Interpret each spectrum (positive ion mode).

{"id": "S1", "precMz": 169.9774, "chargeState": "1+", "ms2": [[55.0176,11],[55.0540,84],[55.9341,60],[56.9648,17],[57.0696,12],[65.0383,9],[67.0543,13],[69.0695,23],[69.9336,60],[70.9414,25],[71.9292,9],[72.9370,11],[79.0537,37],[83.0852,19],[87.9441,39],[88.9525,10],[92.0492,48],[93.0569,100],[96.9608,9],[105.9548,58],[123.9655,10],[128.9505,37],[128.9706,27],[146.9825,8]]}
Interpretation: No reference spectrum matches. Formula: undetermined. Retention time: 614 s.

{"id": "S2", "precMz": 174.1280, "ms2": [[55.9345,41],[56.9350,16],[57.0700,15,"C4H9+ loss of C8H7N"],[58.0651,4,"C3H8N+ loss of C9H8"],[70.9518,4],[71.9293,13],[72.9372,14],[73.0283,7],[79.0539,4,"C6H7+ loss of C6H9N"],[81.0704,7,"C6H9+ loss of C6H7N"],[89.9399,9],[90.9480,12],[91.0544,15,"C7H7+ loss of C5H9N"],[91.9037,5],[106.0655,22,"C7H8N+ loss of C5H8"],[107.9504,11],[113.9270,5],[117.0577,23,"C8H7N+•"],[118.0655,66,"C8H8N+ loss of C4H8"],[129.9537,6],[130.0651,14,"C9H8N+ loss of C3H8"],[130.9666,10],[131.0738,15],[132.0813,100,"C9H10N+ loss of C3H6"],[144.0815,40],[145.0889,26,"C10H11N+•"],[153.0601,5],[158.0970,15],[159.1052,20],[174.1287,25,"precursor"]]}
Interpretation: Best ion formula, uncertain: C12H16N+. This ion alone may not settle the call. Estimated probability 0.58. Retention time: 616 s.

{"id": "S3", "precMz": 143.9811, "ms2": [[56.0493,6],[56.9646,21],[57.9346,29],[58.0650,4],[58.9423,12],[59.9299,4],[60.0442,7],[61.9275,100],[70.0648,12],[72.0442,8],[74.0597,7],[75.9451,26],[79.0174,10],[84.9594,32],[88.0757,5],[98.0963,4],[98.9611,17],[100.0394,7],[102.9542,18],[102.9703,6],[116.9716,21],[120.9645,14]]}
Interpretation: Reads as inorganic or metal-containing ion. Estimated probability 0.80. Retention time: 617 s.

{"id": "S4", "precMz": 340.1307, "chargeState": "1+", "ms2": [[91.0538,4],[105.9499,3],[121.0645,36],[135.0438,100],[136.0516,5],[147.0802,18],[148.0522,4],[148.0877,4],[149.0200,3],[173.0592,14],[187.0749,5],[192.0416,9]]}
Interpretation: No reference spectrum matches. Candidate ion formulas, none certain: C16H23NO5P+ (score 0.77, explains 92%). Top candidate: [M+H]+ of C16H22NO5P. Assuming C16H23NO5P+: fragment formulas: 192.0416 C6H11NO4P+, 187.0749 C12H11O2+, 173.0592 C11H9O2+, 147.0802 C10H11O+, 135.0438 C8H7O2+, 121.0645 C8H9O+. Retention time: 623 s.

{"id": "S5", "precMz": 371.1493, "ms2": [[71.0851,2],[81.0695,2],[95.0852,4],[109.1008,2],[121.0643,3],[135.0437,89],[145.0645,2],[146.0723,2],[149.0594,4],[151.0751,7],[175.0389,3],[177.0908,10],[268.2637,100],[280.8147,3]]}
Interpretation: The ion is C21H23O6+. Some main peaks are unassigned, so the spectrum may be mixed. Retention time: 632 s.

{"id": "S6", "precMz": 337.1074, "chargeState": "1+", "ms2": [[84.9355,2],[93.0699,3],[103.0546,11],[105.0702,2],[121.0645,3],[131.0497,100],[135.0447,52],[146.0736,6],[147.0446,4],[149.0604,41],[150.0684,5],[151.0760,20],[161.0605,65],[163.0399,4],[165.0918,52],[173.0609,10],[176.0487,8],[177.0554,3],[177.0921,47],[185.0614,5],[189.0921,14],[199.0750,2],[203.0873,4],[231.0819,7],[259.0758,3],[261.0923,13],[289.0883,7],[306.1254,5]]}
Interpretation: Best ion formula, uncertain: C20H17O5+. This spectrum alone may not be enough to confirm it. Retention time: 634 s.

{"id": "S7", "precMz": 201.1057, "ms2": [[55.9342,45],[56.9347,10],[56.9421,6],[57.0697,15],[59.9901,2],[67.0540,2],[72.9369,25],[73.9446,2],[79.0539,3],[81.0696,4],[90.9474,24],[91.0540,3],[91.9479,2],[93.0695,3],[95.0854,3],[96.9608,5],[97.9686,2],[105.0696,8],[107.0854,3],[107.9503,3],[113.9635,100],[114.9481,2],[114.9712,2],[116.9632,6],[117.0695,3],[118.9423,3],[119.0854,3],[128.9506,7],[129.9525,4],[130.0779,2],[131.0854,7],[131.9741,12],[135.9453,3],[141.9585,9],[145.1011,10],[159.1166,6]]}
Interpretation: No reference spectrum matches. Formula: undetermined. Fragments with one fitting formula: 57.0697 C4H9+. Retention time: 636 s.

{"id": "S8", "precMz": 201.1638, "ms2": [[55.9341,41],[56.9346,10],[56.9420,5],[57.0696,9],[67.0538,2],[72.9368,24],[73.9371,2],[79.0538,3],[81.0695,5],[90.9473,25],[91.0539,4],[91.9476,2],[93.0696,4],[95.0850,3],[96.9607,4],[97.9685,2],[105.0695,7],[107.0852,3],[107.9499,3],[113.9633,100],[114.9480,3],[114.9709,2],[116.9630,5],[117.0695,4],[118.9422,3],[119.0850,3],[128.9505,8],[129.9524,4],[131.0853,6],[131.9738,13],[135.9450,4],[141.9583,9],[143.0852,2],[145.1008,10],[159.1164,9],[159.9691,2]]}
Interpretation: Best ion formula, uncertain: C15H21+. Some main peaks are unassigned, so the spectrum may be mixed. Retention time: 636 s.

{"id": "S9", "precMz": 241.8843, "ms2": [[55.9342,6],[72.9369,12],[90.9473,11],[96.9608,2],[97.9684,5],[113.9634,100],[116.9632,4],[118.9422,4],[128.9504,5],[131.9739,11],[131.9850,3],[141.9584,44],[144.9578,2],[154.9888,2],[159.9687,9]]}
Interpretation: Reads as inorganic or metal-containing ion. Estimated probability 0.80. Retention time: 645 s.

{"id": "S10", "precMz": 260.2014, "ms2": [[55.0541,16,"C4H7+"],[58.0649,29,"C3H8N+"],[59.0684,12],[72.0804,100,"C4H10N+ loss of C13H16O"],[91.0538,26,"C7H7+ loss of C10H19NO"],[98.0597,34,"C5H8NO+ loss of C12H18"],[115.9790,6],[131.9741,8],[204.1391,6],[260.2013,26,"precursor"]]}
Interpretation: Likely formula C17H25NO ([M+H]+, ion C17H26NO+). Estimated probability 0.78. Retention time: 654 s.
Possible structures for C17H25NO [M+H]+ (probability): 7-phenyl-1-pyrrolidin-1-ylheptan-1-one, O=C(CCCCCCc1ccccc1)N1CCCC1, p=46%; other, p=54%

{"id": "S11", "precMz": 655.3741, "chargeState": "1+", "ms2": [[98.0190,4],[103.0544,17,"C8H7+"],[107.0856,8,"C8H11+"],[131.0497,100,"C9H7O+"],[135.0445,6,"C8H7O2+"],[144.9961,5],[161.0603,98],[167.1312,29],[187.0769,6],[227.1074,10],[229.1235,8],[255.1027,5],[328.1929,55,"C23H24N2+•"]]}
Interpretation: [2M+H]+ of C20H25NO3; best candidate, uncertain: Retrofractamide A, CC(C)CNC(=O)C=CC=CCCC=Cc1ccc2c(c1)OCO2. Class: Benzodioxoles. This ion alone may not settle the call. Estimated probability 0.55. Retention time: 660 s.

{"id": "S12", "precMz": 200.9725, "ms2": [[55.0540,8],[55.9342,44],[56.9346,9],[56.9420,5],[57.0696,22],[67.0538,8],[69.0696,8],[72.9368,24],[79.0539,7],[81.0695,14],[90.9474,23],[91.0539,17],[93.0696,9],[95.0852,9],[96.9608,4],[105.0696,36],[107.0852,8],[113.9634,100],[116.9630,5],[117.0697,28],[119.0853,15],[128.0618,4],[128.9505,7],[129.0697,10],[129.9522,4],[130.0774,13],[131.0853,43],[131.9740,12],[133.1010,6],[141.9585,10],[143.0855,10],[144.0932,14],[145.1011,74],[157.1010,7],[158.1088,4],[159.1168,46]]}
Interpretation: Likely iron adduct ion: FeC5H7NO4+. Estimated probability 0.96. Retention time: 661 s.

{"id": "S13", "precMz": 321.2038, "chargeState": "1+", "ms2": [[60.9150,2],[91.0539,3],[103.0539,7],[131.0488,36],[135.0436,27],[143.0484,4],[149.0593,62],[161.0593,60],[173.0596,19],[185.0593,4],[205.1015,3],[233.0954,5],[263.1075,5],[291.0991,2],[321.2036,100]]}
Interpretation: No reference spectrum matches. Candidate ion formulas, none certain: C17H30NaO4+ (score 0.21, explains 77%). Fragments with one fitting formula: 103.0539 C8H7+. Retention time: 663 s.

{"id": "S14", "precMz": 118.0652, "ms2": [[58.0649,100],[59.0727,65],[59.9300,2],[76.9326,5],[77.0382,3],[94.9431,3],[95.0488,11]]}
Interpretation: The ion is C8H8N+. Retention time: 675 s.

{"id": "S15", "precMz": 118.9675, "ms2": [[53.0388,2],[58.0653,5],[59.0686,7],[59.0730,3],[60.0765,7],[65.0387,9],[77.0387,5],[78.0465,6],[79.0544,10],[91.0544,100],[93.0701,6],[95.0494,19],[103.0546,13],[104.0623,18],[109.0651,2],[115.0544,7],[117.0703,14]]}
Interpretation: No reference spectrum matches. Formula: undetermined. Retention time: 675 s.

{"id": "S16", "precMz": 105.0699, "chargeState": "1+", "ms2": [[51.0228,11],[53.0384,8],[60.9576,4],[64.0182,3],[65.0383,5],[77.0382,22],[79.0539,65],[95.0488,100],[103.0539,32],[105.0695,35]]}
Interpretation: The ion is C8H9+. Retention time: 675 s.

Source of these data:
Organism or sample type: Piper nigrum
Sample: method: Orbitrap ID-X, LC-MS/MS
Data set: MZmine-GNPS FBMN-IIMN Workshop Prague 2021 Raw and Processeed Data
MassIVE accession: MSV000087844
